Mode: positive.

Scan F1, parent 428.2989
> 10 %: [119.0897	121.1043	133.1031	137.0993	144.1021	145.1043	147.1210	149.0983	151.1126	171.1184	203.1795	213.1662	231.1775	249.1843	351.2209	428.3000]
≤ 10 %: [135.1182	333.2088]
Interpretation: By mass alone: 171.1184 C13H15+, 135.1182 C10H15+. RT 4.6 min.

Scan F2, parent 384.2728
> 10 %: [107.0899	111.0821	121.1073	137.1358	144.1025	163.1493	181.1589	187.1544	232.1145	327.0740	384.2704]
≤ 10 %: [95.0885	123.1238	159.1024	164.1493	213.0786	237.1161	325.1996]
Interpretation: By mass alone: 163.1493 C12H19+, 111.0821 C7H11O+. RT 4.7 min.

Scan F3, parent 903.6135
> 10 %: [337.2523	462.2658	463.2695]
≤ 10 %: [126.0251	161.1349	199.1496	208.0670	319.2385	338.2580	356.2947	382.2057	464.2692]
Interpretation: A weak lead: LPC O-14:1, C22H46NO6P, [2M+H]+. Another ion of the same compound would help confirm this. (p = 0.64). RT 5.1 min.
Peaks:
  356.2947 C24H38NO+

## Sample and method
Source given for the study: animalia
MS platform: maXis
Preparation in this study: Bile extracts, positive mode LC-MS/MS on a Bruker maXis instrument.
Material: bile
Method: positive mode LC-MS/MS, maXis
Title: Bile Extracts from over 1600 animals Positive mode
